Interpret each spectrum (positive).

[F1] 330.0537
144.0441:100 = C9H6NO+
330.0546:21 = C15H12N3O4S+ precursor
141.0117:18 = C5H5N2OS+
111.9849:16 = C4H2NOS+
284.0491:10 = C14H10N3O2S+ (loss of CH2O2)
187.0181:6
116.0493:4 = C8H6N+
Result: C15H12N3O4S+; most likely C15H11N3O4S as [M+H]+. No structure assigned. Retention time: 7.0 min.
Possible structures for C15H11N3O4S [M+H]+ (probability): Indolokine A3, O=C(O)CNC(=O)c1csc(C(=O)c2c[nH]c3ccccc23)n1 0.30; not listed 0.70

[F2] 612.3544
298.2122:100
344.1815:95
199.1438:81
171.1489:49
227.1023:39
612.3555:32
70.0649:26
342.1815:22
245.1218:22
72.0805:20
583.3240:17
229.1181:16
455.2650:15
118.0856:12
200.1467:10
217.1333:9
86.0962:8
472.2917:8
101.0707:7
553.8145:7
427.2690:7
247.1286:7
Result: Low-mass fragments fit 118.0856 C5H12NO2+, 101.0707 C4H9N2O+, 86.0962 C5H12N+, 72.0805 C4H10N+, 70.0649 C4H8N+. Possible markers: 70.0649 (proline immonium). No formula scored well. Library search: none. Retention time: 7.0 min.

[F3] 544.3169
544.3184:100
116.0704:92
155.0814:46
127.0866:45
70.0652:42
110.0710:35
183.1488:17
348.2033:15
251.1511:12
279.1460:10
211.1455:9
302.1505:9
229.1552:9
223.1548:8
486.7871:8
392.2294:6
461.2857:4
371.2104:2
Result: Low-mass fragments fit 116.0704 C5H10NO2+, 70.0652 C4H8N+. Possible markers: 70.0652 (proline immonium). No formula scored well. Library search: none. Retention time: 7.1 min.

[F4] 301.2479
301.2484:100 = C16H33N2O3+ precursor
84.0807:66 = C5H10N+
129.1024:31 = C6H13N2O+
147.1125:16 = C6H15N2O2+
238.2163:4 = C15H28NO+ (loss of CH5NO2)
95.0855:4 = C7H11+
283.2378:4 = C16H31N2O2+ (loss of H2O)
Result: [M+H]+ of C16H32N2O3; best candidate, uncertain: Lys-C10:0, CCCCCCCCCC(=O)NC(CCCCN)C(=O)O. Likely class: Carboxylic acids and derivatives. Retention time: 7.1 min.
Possible structures for C16H32N2O3 [M+H]+ (probability): Lys-C10:0, CCCCCCCCCC(=O)NC(CCCCN)C(=O)O 0.64; not listed 0.36

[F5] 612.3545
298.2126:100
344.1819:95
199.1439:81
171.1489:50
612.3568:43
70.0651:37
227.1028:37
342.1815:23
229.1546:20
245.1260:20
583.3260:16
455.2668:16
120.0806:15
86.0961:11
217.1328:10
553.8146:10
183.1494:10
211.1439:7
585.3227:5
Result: Low-mass fragments fit 86.0961 C5H12N+, 70.0651 C4H8N+. Possible markers: 70.0651 (proline immonium). No formula scored well. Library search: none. Retention time: 7.1 min.

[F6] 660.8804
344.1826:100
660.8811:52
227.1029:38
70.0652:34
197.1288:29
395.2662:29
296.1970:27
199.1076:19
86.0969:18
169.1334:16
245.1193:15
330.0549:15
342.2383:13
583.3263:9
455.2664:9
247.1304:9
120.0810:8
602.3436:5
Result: Low-mass fragments fit 120.0810 C8H10N+, 86.0969 C5H12N+, 70.0652 C4H8N+. Possible markers: 86.0969 (leucine or isoleucine immonium), 70.0652 (proline immonium). No formula scored well. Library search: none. Retention time: 7.1 min.

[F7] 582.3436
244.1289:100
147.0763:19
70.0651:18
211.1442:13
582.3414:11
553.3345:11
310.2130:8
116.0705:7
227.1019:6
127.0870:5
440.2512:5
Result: Low-mass fragments fit 116.0705 C5H10NO2+, 70.0651 C4H8N+. Possible markers: 70.0651 (proline immonium). No formula scored well. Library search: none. Retention time: 7.1 min.

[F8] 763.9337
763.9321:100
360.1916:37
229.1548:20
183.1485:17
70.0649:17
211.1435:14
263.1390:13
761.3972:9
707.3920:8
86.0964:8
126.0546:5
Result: Low-mass fragments fit 86.0964 C5H12N+, 70.0649 C4H8N+. Possible markers: 86.0964 (leucine or isoleucine immonium), 70.0649 (proline immonium). No formula scored well. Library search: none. Retention time: 7.2 min.

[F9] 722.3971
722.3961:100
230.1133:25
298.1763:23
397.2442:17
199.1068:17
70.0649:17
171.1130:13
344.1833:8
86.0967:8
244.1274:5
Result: Low-mass fragments fit 86.0967 C5H12N+, 70.0649 C4H8N+. Possible markers: 86.0967 (leucine or isoleucine immonium), 70.0649 (proline immonium). No formula scored well. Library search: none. Retention time: 7.2 min.

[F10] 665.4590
665.4572:100 = C34H61N6O7+ precursor
183.1486:99
211.1436:88 = C11H19N2O2+
70.0651:42 = C4H8N+
342.2389:32
86.0961:21 = C5H12N+
245.1133:19
229.1543:12 = C11H21N2O3+
306.2169:7 = C17H28N3O2+
120.0803:5 = C8H10N+
308.1980:3
Result: Tentative composition C34H61N6O7+. Likely class: Carboxylic acids and derivatives. Retention time: 7.3 min.

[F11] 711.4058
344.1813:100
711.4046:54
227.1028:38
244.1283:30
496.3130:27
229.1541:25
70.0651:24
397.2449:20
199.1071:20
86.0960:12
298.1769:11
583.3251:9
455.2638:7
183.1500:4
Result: Low-mass fragments fit 86.0960 C5H12N+, 70.0651 C4H8N+. Possible markers: 70.0651 (proline immonium). No formula scored well. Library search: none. Retention time: 7.3 min.

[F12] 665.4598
211.1432:100 = C11H19N2O2+
183.1486:99
665.4564:95 = C34H61N6O7+ precursor
70.0648:47 = C4H8N+
245.1134:39
342.2376:32 = C17H32N3O4+
86.0961:21 = C5H12N+
229.1530:15 = C11H21N2O3+
324.2280:8
306.2168:7 = C17H28N3O2+
120.0806:6 = C8H10N+
136.0744:5 = C8H10NO+
Result: Tentative composition C34H61N6O7+. Likely class: Carboxylic acids and derivatives. Retention time: 7.3 min.

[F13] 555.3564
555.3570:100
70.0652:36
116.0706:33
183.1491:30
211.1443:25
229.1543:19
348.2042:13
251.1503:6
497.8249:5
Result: Low-mass fragments fit 116.0706 C5H10NO2+, 70.0652 C4H8N+. Possible markers: 70.0652 (proline immonium). No formula scored well. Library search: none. Retention time: 7.3 min.

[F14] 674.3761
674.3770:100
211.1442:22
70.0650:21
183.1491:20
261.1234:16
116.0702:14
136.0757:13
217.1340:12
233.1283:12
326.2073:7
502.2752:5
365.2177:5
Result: Low-mass fragments fit 116.0702 C5H10NO2+, 70.0650 C4H8N+. Possible markers: 70.0650 (proline immonium). No formula scored well. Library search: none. Retention time: 7.3 min.

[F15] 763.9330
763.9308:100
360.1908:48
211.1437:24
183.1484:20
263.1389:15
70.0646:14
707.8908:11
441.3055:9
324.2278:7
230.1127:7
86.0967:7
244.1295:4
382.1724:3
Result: Low-mass fragments fit 86.0967 C5H12N+, 70.0646 C4H8N+. Possible markers: 70.0646 (proline immonium). No formula scored well. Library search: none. Retention time: 7.4 min.

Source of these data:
Species: Burkholderia multivorans
MS platform: impact II
Sample metadata: time: 48 h; medium: LB; strain: CF2; extract: solid-phase extraction
Dataset: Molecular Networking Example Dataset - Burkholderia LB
Tags: Burkholderia, ornibactin
Accession: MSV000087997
